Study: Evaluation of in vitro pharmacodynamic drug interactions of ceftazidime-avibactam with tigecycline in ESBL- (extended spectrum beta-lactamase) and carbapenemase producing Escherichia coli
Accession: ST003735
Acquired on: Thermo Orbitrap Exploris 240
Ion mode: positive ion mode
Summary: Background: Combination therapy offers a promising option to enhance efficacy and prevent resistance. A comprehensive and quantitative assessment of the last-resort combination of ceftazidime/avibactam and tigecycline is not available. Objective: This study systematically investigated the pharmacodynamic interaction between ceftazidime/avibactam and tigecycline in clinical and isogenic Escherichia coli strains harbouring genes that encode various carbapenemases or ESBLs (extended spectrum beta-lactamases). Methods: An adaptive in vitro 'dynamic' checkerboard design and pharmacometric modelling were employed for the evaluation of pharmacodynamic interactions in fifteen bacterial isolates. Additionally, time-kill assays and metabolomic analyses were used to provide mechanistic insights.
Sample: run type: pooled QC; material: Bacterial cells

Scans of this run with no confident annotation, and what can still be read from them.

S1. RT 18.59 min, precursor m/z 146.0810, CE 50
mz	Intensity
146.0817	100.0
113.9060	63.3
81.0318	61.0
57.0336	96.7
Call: Ion formula C6H12NO3+; adduct and structure open.

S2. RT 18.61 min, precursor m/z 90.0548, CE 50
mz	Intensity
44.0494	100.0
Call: Tentatively Alanine, CC(N)C(=O)O (C3H7NO2, [M+H]+). Class: Carboxylic acids and derivatives. Estimated probability 0.51.
Candidates for C3H7NO2 [M+H]+, with the chance of each: 0.51 Alanine, CC(N)C(=O)O; 0.13 Sarcosine, CNCC(=O)O; 0.36 none of these
Assigned peaks: 44.0494 = C2H6N+ (loss of CH2O2)

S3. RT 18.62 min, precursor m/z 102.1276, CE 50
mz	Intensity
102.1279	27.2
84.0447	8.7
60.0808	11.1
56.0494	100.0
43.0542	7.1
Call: C6H16N+; most likely C6H15N as [M+H]+. No structure assigned. The spectrum may be mixed.

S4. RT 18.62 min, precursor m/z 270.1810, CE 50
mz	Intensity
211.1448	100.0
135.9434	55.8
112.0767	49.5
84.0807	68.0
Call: Ion formula C13H24N3O3+; adduct and structure open. Class: Carboxylic acids and derivatives. A better scan would help confirm this. Estimated probability 0.92.
Assigned peaks: 211.1448 = C11H19N2O2+ (loss of C2H5NO); 84.0807 = C5H10N+ (loss of C8H14N2O3)

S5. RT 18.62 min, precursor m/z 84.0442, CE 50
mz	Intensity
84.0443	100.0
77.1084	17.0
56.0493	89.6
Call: Ion formula C4H6NO+; adduct and structure open. A better scan would help confirm this. Estimated probability 0.96. The spectrum may be mixed.
Assigned peaks: 84.0443 = C4H6NO+ precursor; 56.0493 = C3H6N+ (loss of CO)

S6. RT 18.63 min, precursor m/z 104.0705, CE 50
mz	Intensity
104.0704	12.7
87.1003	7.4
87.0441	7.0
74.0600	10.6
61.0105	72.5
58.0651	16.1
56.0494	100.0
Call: C4H10NO2+; most likely C4H9NO2 as [M+H]+. No structure assigned. Estimated probability 0.86.
Candidates for C4H9NO2 [M+H]+, with the chance of each: 0.11 (3-aminooxetan-3-yl)methanol, NC1(CO)COC1; 0.89 none of these
Assigned peaks: 104.0704 = C4H10NO2+ precursor; 87.0441 = C4H7O2+ (loss of NH3); 74.0600 = C3H8NO+ (loss of CH2O); 58.0651 = C3H8N+ (loss of CH2O2); 56.0494 = C3H6N+ (loss of CH4O2)

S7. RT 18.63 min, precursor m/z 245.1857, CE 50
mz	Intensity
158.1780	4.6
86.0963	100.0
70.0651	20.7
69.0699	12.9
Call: Tentatively H-Leu-Ile-OH, CCC(C)C(NC(=O)C(N)CC(C)C)C(=O)O or a related isomer (C12H24N2O3, [M+H]+). Class: Carboxylic acids and derivatives. Estimated probability 0.58.
Assigned peaks: 86.0963 = C5H12N+ (loss of C7H13NO3); 70.0651 = C4H8N+ (loss of C8H17NO3); 69.0699 = C5H9+ (loss of C7H16N2O3)

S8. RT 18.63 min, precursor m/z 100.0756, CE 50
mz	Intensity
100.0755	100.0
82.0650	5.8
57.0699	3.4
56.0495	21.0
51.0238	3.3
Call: Ion formula C5H10NO+; adduct and structure open. Estimated probability 1.00.
Candidates for C5H11NO2 [M+H-H2O]+, with the chance of each: 0.30 5-aminopentanoate, NCCCCC(=O)O; 0.70 none of these
Assigned peaks: 100.0755 = C5H10NO+ precursor; 82.0650 = C5H8N+ (loss of H2O); 57.0699 = C4H9+ (loss of HNCO); 56.0495 = C3H6N+ (loss of C2H4O); 51.0238 = C4H3+ (loss of CH7NO)

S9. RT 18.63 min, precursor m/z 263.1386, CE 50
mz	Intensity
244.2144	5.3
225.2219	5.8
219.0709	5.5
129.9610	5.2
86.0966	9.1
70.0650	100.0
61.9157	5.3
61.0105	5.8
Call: C14H19N2O3+; most likely C14H18N2O3 as [M+H]+. No structure assigned. A better scan would help confirm this. Estimated probability 0.81.
Candidates for C14H18N2O3 [M+H]+, with the chance of each: 0.10 Prolylyphenylalanine, O=C(O)C(Cc1ccccc1)NC(=O)C1CCCN1; 0.90 none of these
Assigned peaks: 86.0966 = C5H12N+ (loss of C9H7NO3); 70.0650 = C4H8N+ (loss of C10H11NO3)

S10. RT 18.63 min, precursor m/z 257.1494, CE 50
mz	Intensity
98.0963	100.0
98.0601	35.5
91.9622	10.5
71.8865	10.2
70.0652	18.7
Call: C12H21N2O4+; most likely C12H20N2O4 as [M+H]+. No structure assigned. Class: Carboxylic acids and derivatives. Estimated probability 0.74. The spectrum may be mixed.
Candidates for C12H20N2O4 [M+H]+, with the chance of each: 0.10 CCC(C)C(NC(=O)CN1CCCC1=O)C(=O)O; 0.06 CC(C)CC(NC(=O)C1CCCN1C=O)C(=O)O (in silico); 0.05 CCC(C)C(NC(=O)C1CCCN1C=O)C(=O)O (in silico); 0.03 CC(C)CC(NC(=O)CN1CCCC1=O)C(=O)O; 0.76 none of these
Assigned peaks: 98.0963 = C6H12N+ (loss of C6H9NO4); 98.0601 = C5H8NO+ (loss of C7H13NO3); 70.0652 = C4H8N+ (loss of C8H13NO4)

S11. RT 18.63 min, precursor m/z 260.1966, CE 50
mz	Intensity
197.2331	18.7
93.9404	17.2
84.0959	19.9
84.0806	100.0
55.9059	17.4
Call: Best ion formula, uncertain: C12H26N3O3+. Class: Carboxylic acids and derivatives. Estimated probability 0.75.
Assigned peaks: 84.0806 = C5H10N+ (loss of C7H16N2O3)

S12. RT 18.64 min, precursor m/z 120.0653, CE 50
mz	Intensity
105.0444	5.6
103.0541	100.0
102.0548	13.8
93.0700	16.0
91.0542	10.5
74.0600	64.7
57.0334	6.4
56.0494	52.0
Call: Ion formula C4H10NO3+; adduct and structure open. Class: Carboxylic acids and derivatives. Estimated probability 1.00.
Assigned peaks: 102.0548 = C4H8NO2+ (loss of H2O); 74.0600 = C3H8NO+ (loss of CH2O2); 57.0334 = C3H5O+ (loss of CH5NO2); 56.0494 = C3H6N+ (loss of CH2O2 + H2O)

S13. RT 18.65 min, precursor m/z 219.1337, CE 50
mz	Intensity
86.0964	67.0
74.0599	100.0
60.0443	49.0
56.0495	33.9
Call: C9H19N2O4+; most likely C9H18N2O4 as [M+H]+. No structure assigned. Class: Carboxylic acids and derivatives. Estimated probability 0.75.
Assigned peaks: 86.0964 = C5H12N+ (loss of C4H7NO4); 74.0599 = C3H8NO+ (loss of C6H11NO3); 60.0443 = C2H6NO+ (loss of C7H13NO3); 56.0495 = C3H6N+ (loss of C6H13NO4)

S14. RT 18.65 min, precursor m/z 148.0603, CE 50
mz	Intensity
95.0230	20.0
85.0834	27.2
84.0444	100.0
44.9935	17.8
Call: C5H10NO4+; most likely C5H9NO4 as [M+H]+. No structure assigned. Estimated probability 0.83. The spectrum may be mixed.
Candidates for C5H9NO4 [M+H]+, with the chance of each: 0.48 glutamic acid, NC(CCC(=O)O)C(=O)O; 0.04 4-Hydroxyglutamate semialdehyde, NC(CC(O)C=O)C(=O)O; 0.48 none of these
Assigned peaks: 84.0444 = C4H6NO+ (loss of CH2O2 + H2O)

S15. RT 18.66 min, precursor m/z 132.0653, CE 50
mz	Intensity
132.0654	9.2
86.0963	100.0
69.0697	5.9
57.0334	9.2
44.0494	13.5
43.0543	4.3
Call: Ion formula C5H10NO3+; adduct and structure open. Some main peaks are unassigned, so the spectrum may be mixed. The spectrum may be mixed.

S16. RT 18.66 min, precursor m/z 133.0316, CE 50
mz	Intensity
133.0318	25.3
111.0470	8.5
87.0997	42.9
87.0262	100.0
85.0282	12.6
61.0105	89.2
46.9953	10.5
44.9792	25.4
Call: C5H9O2S+; most likely C5H8O2S as [M+H]+. No structure assigned. Estimated probability 0.71.
Candidates for C5H8O2S [M+H]+, with the chance of each: 0.18 3-methylsulfanyloxolan-2-one, CSC1CCOC1=O; 0.82 none of these
Assigned peaks: 133.0318 = C5H9O2S+ precursor; 87.0262 = C4H7S+ (loss of CH2O2); 85.0282 = C4H5O2+ (loss of CH4S); 61.0105 = C2H5S+ (loss of C3H4O2); 46.9953 = CH3S+ (loss of C4H6O2); 44.9792 = CHS+ (loss of C4H8O2)

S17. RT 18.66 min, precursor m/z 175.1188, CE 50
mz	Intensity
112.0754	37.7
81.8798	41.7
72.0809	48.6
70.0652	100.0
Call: Tentatively Arginine, NC(N)=NCCCC(N)C(=O)O (C6H14N4O2, [M+H]+). Class: Carboxylic acids and derivatives. Estimated probability 0.51. The spectrum may be mixed.
Candidates for C6H14N4O2 [M+H]+, with the chance of each: 0.51 Arginine, NC(N)=NCCCC(N)C(=O)O; 0.49 none of these
Assigned peaks: 72.0809 = C4H10N+ (loss of C2H5N3O2); 70.0652 = C4H8N+ (loss of C2H7N3O2)

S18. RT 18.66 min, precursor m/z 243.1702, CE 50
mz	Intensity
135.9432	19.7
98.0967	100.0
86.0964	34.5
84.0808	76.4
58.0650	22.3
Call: C12H23N2O3+; most likely C12H22N2O3 as [M+H]+. No structure assigned. Class: Carboxylic acids and derivatives. Estimated probability 0.79. The spectrum may be mixed.
Assigned peaks: 98.0967 = C6H12N+ (loss of C6H11NO3); 86.0964 = C5H12N+ (loss of C7H11NO3); 84.0808 = C5H10N+ (loss of C7H13NO3); 58.0650 = C3H8N+ (loss of C9H15NO3)

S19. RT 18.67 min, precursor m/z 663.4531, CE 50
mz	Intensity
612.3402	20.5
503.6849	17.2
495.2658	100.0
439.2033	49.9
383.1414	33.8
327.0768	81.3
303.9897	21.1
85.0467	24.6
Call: Tentative formulas, best first: C42H64O4P+, score 0.67. The first would be C42H63O4P as [M+H]+. Assuming C42H64O4P+: main product ions: 495.2658 C30H40O4P+, 439.2033 C26H32O4P+, 383.1414 C22H24O4P+, 327.0768 C18H16O4P+. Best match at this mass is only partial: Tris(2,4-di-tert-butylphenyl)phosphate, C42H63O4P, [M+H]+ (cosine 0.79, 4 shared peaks).

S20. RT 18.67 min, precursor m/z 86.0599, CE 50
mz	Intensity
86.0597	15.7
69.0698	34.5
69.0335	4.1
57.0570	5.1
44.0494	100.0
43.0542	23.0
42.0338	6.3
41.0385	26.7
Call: C4H8NO+; most likely C4H7NO as [M+H]+. No structure assigned. Estimated probability 0.90. The spectrum may be mixed.
Candidates for C4H7NO [M+H]+, with the chance of each: 0.10 pyrrolidin-3-one, O=C1CCNC1; 0.03 2-methylazetidin-3-one, CC1NCC1=O; 0.87 none of these
Assigned peaks: 86.0597 = C4H8NO+ precursor; 69.0335 = C4H5O+ (loss of NH3); 44.0494 = C2H6N+ (loss of C2H2O); 43.0542 = C3H7+ (loss of HNCO); 42.0338 = C2H4N+ (loss of C2H4O); 41.0385 = C3H5+ (loss of CH3NO)

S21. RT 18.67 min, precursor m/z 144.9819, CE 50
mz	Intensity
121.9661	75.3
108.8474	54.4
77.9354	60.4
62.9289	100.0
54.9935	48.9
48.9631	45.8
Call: Likely inorganic or metal-containing ion. Estimated probability 0.65.

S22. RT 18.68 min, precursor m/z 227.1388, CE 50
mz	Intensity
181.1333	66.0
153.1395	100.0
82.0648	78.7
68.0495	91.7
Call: C11H19N2O3+; most likely C11H18N2O3 as [M+H]+. No structure assigned. Class: Carboxylic acids and derivatives. Estimated probability 0.89.
Assigned peaks: 181.1333 = C10H17N2O+ (loss of CH2O2); 82.0648 = C5H8N+ (loss of C6H11NO3); 68.0495 = C4H6N+ (loss of C7H13NO3)

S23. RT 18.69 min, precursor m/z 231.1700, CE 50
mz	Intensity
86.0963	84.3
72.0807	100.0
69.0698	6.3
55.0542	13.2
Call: Tentatively ValylIsoleucine, CCC(C)C(NC(=O)C(N)C(C)C)C(=O)O or a related isomer (C11H22N2O3, [M+H]+). Class: Carboxylic acids and derivatives. Estimated probability 0.55.
Assigned peaks: 86.0963 = C5H12N+ (loss of C6H11NO3); 72.0807 = C4H10N+ (loss of C7H13NO3); 69.0698 = C5H9+ (loss of C6H14N2O3); 55.0542 = C4H7+ (loss of C7H16N2O3)

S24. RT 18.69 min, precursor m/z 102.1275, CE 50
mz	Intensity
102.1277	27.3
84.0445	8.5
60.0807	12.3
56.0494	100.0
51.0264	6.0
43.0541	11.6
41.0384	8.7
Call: C6H16N+; most likely C6H15N as [M+H]+. No structure assigned. The spectrum may be mixed.

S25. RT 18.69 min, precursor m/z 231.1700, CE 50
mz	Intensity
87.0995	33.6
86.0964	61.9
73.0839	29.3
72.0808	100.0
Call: C11H23N2O3+; most likely C11H22N2O3 as [M+H]+. No structure assigned. Class: Carboxylic acids and derivatives. Estimated probability 0.99.
Candidates for C11H22N2O3 [M+H]+, with the chance of each: 0.13 Valylleucine, CC(C)CC(NC(=O)C(N)C(C)C)C(=O)O; 0.09 ValylIsoleucine, CCC(C)C(NC(=O)C(N)C(C)C)C(=O)O; 0.78 none of these
Assigned peaks: 86.0964 = C5H12N+ (loss of C6H11NO3); 72.0808 = C4H10N+ (loss of C7H13NO3)
